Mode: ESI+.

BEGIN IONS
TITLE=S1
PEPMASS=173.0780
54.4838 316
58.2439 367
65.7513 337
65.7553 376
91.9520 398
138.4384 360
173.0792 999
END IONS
Ion formula probably C6H14NaO4+. This ion alone may not settle the call. Much of the strong signal is not assigned to this ion. RT = 1332 s Energy setting: 53.

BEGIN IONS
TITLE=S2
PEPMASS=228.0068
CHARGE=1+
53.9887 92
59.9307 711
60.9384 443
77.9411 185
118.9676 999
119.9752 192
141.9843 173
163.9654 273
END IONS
Likely inorganic or metal-containing ion. RT = 1338 s Energy setting: 53.

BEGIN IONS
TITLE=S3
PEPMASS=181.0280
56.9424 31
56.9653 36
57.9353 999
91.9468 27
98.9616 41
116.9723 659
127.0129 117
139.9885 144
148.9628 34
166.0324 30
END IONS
Likely inorganic or metal-containing ion. The spectrum may be mixed. RT = 1355 s Energy setting: 53.

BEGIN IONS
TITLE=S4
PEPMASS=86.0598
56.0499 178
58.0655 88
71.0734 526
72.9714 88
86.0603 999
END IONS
C4H8NO+; most likely C4H7NO as [M+H]+. No structure assigned. The spectrum may be mixed. RT = 1358 s Energy setting: 53.

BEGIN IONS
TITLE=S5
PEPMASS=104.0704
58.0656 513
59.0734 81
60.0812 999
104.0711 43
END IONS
C4H10NO2+; most likely C4H9NO2 as [M+H]+. No structure assigned. The spectrum may be mixed. RT = 1361 s Energy setting: 53.
Peak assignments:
  58.0656 C3H8N+ (loss of CH2O2)
  60.0812 C3H10N+ (loss of CO2)
  104.0711 precursor

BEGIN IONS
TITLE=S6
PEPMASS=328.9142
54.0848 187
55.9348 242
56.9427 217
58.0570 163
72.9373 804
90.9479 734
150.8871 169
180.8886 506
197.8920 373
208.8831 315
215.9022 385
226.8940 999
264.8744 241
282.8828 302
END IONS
Likely inorganic or metal-containing ion. RT = 1375 s Energy setting: 53.

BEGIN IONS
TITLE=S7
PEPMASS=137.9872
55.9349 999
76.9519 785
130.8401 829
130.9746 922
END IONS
Likely inorganic or metal-containing ion. RT = 1378 s Energy setting: 53.

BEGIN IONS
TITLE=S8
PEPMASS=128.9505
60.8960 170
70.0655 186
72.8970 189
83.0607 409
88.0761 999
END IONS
No formula scored well. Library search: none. RT = 1378 s Energy setting: 53.

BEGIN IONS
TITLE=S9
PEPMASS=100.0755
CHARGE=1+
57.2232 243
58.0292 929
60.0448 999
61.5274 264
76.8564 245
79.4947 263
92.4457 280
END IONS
The ion is C5H10NO+. RT = 1391 s Energy setting: 53.
Peak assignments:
  58.0292 C2H4NO+ (loss of C3H6)
  60.0448 C2H6NO+ (loss of C3H4)

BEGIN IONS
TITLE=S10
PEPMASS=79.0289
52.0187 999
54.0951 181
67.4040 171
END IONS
The ion is C4H3N2+. A better scan would help confirm this. RT = 1395 s Energy setting: 53.
Peak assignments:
  52.0187 C3H2N+ (loss of HCN)

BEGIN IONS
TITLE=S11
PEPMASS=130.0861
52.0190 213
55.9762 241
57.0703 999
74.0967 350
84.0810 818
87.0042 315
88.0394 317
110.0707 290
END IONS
C6H12NO2+; most likely C6H11NO2 as [M+H]+. No structure assigned. The spectrum may be mixed. RT = 1398 s Energy setting: 53.
Candidates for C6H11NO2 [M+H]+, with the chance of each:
  Pipecolic acid, O=C(O)C1CCCCN1: 21%
  2-imino-4-methylpentanoic acid, CC(C)CC(=N)C(=O)O: 3%
  not listed: 76%
Peak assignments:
  52.0190 C3H2N+ (loss of C3H10O2)
  57.0703 C4H9+ (loss of C2H3NO2)
  74.0967 C4H12N+ (loss of C2O2)
  84.0810 C5H10N+ (loss of CH2O2)
  88.0394 C3H6NO2+ (loss of C3H6)

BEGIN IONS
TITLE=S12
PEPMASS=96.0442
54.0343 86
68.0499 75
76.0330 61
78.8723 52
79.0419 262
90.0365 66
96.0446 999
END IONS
C5H6NO+; most likely C5H5NO as [M+H]+. No structure assigned. RT = 1401 s Energy setting: 53.
Candidates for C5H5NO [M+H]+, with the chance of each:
  Pyridine-N-oxide, [O-][n+]1ccccc1: 30%
  N-cyclopenta-2,4-dien-1-ylidenehydroxylamine, ON=C1C=CC=C1: 30%
  not listed: 40%
Peak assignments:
  54.0343 C3H4N+ (loss of C2H2O)
  68.0499 C4H6N+ (loss of CO)
  79.0419 C5H5N+•
  96.0446 precursor

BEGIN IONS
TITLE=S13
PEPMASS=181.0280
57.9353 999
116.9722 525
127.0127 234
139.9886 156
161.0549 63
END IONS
Likely inorganic or metal-containing ion. The spectrum may be mixed. RT = 1415 s Energy setting: 53.

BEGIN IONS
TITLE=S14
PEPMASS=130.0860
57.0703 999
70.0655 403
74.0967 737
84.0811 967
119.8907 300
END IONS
C6H12NO2+; most likely C6H11NO2 as [M+H]+. No structure assigned. The spectrum may be mixed. RT = 1444 s Energy setting: 53.
Candidates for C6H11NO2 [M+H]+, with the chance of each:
  Pipecolic acid, O=C(O)C1CCCCN1: 34%
  not listed: 66%
Peak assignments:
  57.0703 C4H9+ (loss of C2H3NO2)
  70.0655 C4H8N+ (loss of C2H4O2)
  74.0967 C4H12N+ (loss of C2O2)
  84.0811 C5H10N+ (loss of CH2O2)

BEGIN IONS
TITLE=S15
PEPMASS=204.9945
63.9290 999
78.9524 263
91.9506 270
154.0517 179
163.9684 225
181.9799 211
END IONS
Likely inorganic or metal-containing ion. RT = 1454 s Energy setting: 53.

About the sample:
Sample origin: Rattus norvegicus
Mass spectrometer: Thermo Q Exactive Orbitrap
Health: control (group housed)
Dose: 15 mg/kg/day
Time: 3 weeks treatment
Material: serum
Treatment: fluoxetine
Sample: group: Control
Project: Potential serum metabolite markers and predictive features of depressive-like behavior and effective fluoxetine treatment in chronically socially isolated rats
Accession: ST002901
